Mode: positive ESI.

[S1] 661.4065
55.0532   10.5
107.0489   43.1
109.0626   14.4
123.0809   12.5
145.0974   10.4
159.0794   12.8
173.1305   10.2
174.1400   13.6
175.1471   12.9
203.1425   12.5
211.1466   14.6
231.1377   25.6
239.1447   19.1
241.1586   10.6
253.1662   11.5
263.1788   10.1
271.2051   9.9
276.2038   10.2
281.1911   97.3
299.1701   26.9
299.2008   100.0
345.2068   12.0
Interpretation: Best ion formula, uncertain: C41H57O7+. Estimated probability 0.78. RT 13.4 min.
Assigned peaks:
  345.2068 = C21H29O4+
  299.2008 = C20H27O2+
  281.1911 = C20H25O+
  271.2051 = C19H27O+
  263.1788 = C20H23+
  241.1586 = C17H21O+
  231.1377 = C15H19O2+
  203.1425 = C14H19O+
  174.1400 = C13H18+•
  123.0809 = C8H11O+
  107.0489 = C7H7O+

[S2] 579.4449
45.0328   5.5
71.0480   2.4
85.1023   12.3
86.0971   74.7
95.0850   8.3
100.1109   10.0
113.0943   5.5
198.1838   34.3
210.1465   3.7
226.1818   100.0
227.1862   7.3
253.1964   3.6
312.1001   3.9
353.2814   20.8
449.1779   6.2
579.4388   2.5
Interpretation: By mass alone: 95.0850 C7H11+, 86.0971 C5H12N+, 45.0328 C2H5O+. Often a marker: 86.0971 (leucine or isoleucine immonium); isomers are possible. Formula: undetermined. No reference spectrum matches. RT 13.4 min.

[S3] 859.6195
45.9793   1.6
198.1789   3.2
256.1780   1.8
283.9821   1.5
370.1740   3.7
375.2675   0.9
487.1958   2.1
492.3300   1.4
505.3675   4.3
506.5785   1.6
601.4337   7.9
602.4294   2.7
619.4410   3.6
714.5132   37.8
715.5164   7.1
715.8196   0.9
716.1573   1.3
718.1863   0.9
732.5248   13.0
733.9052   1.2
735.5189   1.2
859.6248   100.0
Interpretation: Ion C45H84N6NaO8+, likely [M+Na]+ of C45H84N6O8; structure open. Likely class: Carboxylic acids and derivatives. Estimated probability 0.76. RT 13.4 min.
Assigned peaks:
  859.6248 = precursor
  714.5132 = C38H69N5NaO6+ (C7H15NO2 lost)
  602.4294 = C33H56N5O5+
  601.4337 = C34H57N4O5+

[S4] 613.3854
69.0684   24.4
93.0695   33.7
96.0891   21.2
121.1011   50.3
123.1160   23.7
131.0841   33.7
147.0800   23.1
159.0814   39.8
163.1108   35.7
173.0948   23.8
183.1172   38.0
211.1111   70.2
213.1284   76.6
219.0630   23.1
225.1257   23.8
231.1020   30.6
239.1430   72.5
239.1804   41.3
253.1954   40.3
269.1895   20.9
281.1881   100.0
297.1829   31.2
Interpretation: By mass alone: 121.1011 C9H13+, 93.0695 C7H9+. Formula: undetermined. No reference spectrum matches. RT 13.4 min.

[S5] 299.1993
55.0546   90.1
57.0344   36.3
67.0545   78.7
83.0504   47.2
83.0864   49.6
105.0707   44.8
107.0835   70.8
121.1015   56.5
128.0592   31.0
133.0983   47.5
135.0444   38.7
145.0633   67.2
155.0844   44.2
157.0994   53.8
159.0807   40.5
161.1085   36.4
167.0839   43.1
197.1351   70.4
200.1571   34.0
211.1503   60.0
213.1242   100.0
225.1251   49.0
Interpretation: Best ion formula, uncertain: C20H27O2+. RT 13.4 min.

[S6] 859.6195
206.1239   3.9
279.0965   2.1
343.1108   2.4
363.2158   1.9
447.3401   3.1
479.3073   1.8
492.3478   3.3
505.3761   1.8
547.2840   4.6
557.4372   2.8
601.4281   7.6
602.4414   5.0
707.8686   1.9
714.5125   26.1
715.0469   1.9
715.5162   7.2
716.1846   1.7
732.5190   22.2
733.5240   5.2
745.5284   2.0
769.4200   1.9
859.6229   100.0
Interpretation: Ion C45H84N6NaO8+, likely [M+Na]+ of C45H84N6O8; structure open. Estimated probability 0.73. RT 13.5 min.
Assigned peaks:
  859.6229 = precursor
  714.5125 = C38H69N5NaO6+ (C7H15NO2 lost)
  547.2840 = C24H40N6NaO7+
  447.3401 = C22H44N6NaO2+
  206.1239 = C6H16N5O3+

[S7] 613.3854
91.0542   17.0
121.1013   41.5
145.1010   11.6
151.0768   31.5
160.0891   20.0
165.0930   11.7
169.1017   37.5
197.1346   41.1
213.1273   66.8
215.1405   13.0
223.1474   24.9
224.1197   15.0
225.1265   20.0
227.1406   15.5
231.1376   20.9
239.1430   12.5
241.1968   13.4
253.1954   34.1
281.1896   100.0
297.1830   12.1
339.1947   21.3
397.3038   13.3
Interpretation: By mass alone: 169.1017 C13H13+, 145.1010 C11H13+, 121.1013 C9H13+, 91.0542 C7H7+. Often a marker: 91.0542 (benzyl or tropylium); isomers are possible. Formula: undetermined. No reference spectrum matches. RT 13.5 min.

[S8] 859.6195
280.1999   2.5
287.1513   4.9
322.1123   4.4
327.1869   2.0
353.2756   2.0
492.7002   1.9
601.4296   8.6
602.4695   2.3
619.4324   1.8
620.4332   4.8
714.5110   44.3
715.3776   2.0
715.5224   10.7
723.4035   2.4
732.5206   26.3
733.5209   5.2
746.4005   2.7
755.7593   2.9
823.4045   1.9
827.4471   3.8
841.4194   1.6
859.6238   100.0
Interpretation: Ion C45H84N6NaO8+, likely [M+Na]+ of C45H84N6O8; structure open. Likely class: Carboxylic acids and derivatives. Estimated probability 0.75. RT 13.5 min.
Assigned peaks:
  859.6238 = precursor
  715.5224 = C40H72N2NaO7+ (C5H12N4O lost)
  714.5110 = C38H69N5NaO6+ (C7H15NO2 lost)
  620.4332 = C31H59N5NaO6+
  602.4695 = C30H65N3NaO7+
  353.2756 = C15H37N4O5+
  322.1123 = C11H17N5NaO5+
  280.1999 = C13H27N3NaO2+

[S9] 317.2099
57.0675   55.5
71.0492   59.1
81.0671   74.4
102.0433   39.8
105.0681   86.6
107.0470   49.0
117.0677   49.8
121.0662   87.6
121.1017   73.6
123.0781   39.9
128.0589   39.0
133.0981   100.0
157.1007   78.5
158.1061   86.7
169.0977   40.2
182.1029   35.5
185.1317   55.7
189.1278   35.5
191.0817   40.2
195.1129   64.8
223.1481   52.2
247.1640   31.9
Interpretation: Composition C20H29O3+; not identified further. Some main peaks are unassigned, so the spectrum may be mixed. RT 13.5 min.

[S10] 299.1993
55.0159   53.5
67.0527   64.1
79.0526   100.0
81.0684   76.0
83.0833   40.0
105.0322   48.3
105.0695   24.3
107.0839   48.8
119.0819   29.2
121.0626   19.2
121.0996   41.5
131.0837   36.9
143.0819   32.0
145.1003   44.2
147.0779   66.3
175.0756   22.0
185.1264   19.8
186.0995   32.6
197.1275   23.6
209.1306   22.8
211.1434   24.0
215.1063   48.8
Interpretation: Best ion formula, uncertain: C20H27O2+. Some main peaks are unassigned, so the spectrum may be mixed. RT 13.5 min.

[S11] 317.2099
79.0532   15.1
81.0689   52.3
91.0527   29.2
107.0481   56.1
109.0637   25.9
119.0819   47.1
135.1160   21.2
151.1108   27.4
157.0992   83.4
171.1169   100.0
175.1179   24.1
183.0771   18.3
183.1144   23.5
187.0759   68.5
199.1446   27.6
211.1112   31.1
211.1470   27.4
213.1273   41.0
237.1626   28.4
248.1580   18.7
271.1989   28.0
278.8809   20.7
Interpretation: Composition C20H29O3+; not identified further. RT 13.5 min.

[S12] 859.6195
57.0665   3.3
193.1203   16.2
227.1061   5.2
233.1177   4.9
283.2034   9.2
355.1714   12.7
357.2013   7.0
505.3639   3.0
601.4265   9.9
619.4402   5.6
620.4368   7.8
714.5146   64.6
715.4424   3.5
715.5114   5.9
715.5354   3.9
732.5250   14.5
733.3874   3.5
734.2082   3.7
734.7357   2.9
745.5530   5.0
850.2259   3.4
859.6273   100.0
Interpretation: Ion C45H84N6NaO8+, likely [M+Na]+ of C45H84N6O8; structure open. This scan alone may not settle the call. Estimated probability 0.74. RT 13.5 min.
Assigned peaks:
  859.6273 = precursor
  714.5146 = C38H69N5NaO6+ (C7H15NO2 lost)
  283.2034 = C18H28NaO+
  233.1177 = C14H17O3+
  227.1061 = C15H15O2+

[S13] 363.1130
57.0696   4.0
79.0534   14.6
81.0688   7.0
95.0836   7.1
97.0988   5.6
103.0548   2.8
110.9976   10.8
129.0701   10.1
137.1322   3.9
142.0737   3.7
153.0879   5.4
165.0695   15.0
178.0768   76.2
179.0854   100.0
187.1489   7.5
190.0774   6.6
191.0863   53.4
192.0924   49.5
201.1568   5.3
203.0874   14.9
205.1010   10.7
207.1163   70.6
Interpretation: Best ion formula, uncertain: C23H20ClO2+. Estimated probability 0.55. RT 13.5 min.
Assigned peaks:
  207.1163 = C16H15+ (C7H5ClO2 lost)
  205.1010 = C16H13+ (C7H7ClO2 lost)
  191.0863 = C15H11+ (C8H9ClO2 lost)
  179.0854 = C14H11+ (C9H9ClO2 lost)
  178.0768 = C14H10+•
  165.0695 = C13H9+ (C10H11ClO2 lost)
  129.0701 = C10H9+
  79.0534 = C6H7+
  57.0696 = C4H9+

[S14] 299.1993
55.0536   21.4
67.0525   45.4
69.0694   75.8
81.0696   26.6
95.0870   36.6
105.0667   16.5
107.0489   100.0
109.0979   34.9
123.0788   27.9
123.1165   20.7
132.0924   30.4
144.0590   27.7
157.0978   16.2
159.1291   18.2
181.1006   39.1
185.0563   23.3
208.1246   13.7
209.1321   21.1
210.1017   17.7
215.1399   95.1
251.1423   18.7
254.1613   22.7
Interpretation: Composition C20H27O2+; not identified further. Some main peaks are unassigned, so the spectrum may be mixed. RT 13.5 min.

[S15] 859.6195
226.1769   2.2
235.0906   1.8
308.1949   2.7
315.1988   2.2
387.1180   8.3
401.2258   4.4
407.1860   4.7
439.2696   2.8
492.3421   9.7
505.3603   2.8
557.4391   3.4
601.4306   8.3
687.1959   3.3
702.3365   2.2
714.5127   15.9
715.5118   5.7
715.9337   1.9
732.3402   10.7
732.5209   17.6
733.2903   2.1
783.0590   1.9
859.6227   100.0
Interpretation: Ion C45H84N6NaO8+, likely [M+Na]+ of C45H84N6O8; structure open. This scan alone may not settle the call. Estimated probability 0.74. RT 13.5 min.
Assigned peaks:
  859.6227 = precursor
  714.5127 = C38H69N5NaO6+ (C7H15NO2 lost)
  315.1988 = C9H27N6O6+
  308.1949 = C14H27N3NaO3+

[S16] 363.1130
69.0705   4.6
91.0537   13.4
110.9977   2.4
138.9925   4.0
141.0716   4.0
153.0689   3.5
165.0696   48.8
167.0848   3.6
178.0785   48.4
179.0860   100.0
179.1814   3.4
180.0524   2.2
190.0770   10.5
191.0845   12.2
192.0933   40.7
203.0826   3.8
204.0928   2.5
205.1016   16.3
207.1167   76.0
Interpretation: Best ion formula, uncertain: C23H20ClO2+. Estimated probability 0.55. RT 13.5 min.
Assigned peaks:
  207.1167 = C16H15+ (C7H5ClO2 lost)
  205.1016 = C16H13+ (C7H7ClO2 lost)
  192.0933 = C15H12+•
  190.0770 = C15H10+•
  179.0860 = C14H11+ (C9H9ClO2 lost)
  178.0785 = C14H10+•
  165.0696 = C13H9+ (C10H11ClO2 lost)
  91.0537 = C7H7+
  69.0705 = C5H9+

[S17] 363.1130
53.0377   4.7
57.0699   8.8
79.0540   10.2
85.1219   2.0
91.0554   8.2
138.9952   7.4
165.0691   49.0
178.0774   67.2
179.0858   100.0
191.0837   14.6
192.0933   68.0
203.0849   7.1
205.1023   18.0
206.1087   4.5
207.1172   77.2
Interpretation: Best ion formula, uncertain: C23H20ClO2+. Estimated probability 0.55. RT 13.5 min.
Assigned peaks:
  207.1172 = C16H15+ (C7H5ClO2 lost)
  205.1023 = C16H13+ (C7H7ClO2 lost)
  203.0849 = C16H11+ (C7H9ClO2 lost)
  192.0933 = C15H12+•
  179.0858 = C14H11+ (C9H9ClO2 lost)
  178.0774 = C14H10+•
  165.0691 = C13H9+ (C10H11ClO2 lost)
  138.9952 = C7H4ClO+
  79.0540 = C6H7+
  57.0699 = C4H9+
  53.0377 = C4H5+

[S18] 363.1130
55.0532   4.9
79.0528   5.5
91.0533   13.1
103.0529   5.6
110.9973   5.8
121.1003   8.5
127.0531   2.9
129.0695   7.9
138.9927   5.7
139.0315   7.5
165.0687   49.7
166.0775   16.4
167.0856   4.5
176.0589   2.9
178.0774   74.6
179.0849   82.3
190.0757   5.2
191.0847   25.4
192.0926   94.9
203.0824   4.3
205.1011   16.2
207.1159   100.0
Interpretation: Best ion formula, uncertain: C23H20ClO2+. Estimated probability 0.55. RT 13.5 min.
Assigned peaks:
  205.1011 = C16H13+ (C7H7ClO2 lost)
  192.0926 = C15H12+•
  191.0847 = C15H11+ (C8H9ClO2 lost)
  179.0849 = C14H11+ (C9H9ClO2 lost)
  178.0774 = C14H10+•
  167.0856 = C13H11+ (C10H9ClO2 lost)
  166.0775 = C13H10+•
  139.0315 = C8H8Cl+
  129.0695 = C10H9+
  121.1003 = C9H13+

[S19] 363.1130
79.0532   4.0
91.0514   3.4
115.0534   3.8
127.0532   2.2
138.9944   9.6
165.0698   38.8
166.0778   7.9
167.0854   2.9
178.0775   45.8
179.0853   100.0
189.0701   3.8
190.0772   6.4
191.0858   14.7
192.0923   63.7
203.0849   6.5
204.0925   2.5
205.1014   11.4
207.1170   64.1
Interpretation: Best ion formula, uncertain: C23H20ClO2+. Estimated probability 0.55. RT 13.6 min.
Assigned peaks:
  207.1170 = C16H15+ (C7H5ClO2 lost)
  205.1014 = C16H13+ (C7H7ClO2 lost)
  203.0849 = C16H11+ (C7H9ClO2 lost)
  191.0858 = C15H11+ (C8H9ClO2 lost)
  179.0853 = C14H11+ (C9H9ClO2 lost)
  178.0775 = C14H10+•
  165.0698 = C13H9+ (C10H11ClO2 lost)
  138.9944 = C7H4ClO+

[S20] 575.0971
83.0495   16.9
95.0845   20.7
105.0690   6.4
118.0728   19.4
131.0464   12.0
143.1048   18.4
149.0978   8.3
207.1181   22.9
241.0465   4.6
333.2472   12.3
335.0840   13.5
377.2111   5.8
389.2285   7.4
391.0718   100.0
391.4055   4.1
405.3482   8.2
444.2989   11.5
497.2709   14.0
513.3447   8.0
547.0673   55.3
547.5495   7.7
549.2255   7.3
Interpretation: Losses from the precursor: C2H4 to 547.0673. By mass alone: 83.0495 C5H7O+. Formula: undetermined. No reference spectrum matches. RT 13.6 min.

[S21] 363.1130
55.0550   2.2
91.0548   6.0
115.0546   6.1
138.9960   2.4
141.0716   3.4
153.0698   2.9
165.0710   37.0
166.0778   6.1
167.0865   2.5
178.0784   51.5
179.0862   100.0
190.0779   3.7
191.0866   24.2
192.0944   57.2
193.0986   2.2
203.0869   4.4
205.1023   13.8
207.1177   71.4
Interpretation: Best ion formula, uncertain: C23H20ClO2+. Estimated probability 0.55. RT 13.6 min.
Assigned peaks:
  207.1177 = C16H15+ (C7H5ClO2 lost)
  192.0944 = C15H12+•
  191.0866 = C15H11+ (C8H9ClO2 lost)
  179.0862 = C14H11+ (C9H9ClO2 lost)
  178.0784 = C14H10+•
  115.0546 = C9H7+
  91.0548 = C7H7+

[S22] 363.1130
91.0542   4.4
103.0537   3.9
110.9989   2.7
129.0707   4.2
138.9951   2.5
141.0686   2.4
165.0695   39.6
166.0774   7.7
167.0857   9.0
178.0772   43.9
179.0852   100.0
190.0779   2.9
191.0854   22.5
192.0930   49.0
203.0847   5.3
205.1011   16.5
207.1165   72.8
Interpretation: Best ion formula, uncertain: C23H20ClO2+. Estimated probability 0.55. RT 13.6 min.
Assigned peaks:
  207.1165 = C16H15+ (C7H5ClO2 lost)
  205.1011 = C16H13+ (C7H7ClO2 lost)
  203.0847 = C16H11+ (C7H9ClO2 lost)
  192.0930 = C15H12+•
  191.0854 = C15H11+ (C8H9ClO2 lost)
  179.0852 = C14H11+ (C9H9ClO2 lost)
  178.0772 = C14H10+•
  167.0857 = C13H11+ (C10H9ClO2 lost)
  165.0695 = C13H9+ (C10H11ClO2 lost)
  129.0707 = C10H9+
  91.0542 = C7H7+

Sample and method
Organism: Sandwithia guyanensis
Mass spectrometer: 6520 Quadrupole Time-of-Flight LC/MS
Preparation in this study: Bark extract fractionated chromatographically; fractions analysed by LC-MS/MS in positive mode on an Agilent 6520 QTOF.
Study design: Untargeted LC-MS/MS profiling of a Sandwithia guyanensis bark extract and its chromatographic fractions. The runs are fractions of one extract, so no group comparison is designed.
Sample metadata: fraction: F14; material: bark
Study: Sandwithia guyanensis extract and fractions
Tags: Sandwithia, Euphorbiaceae
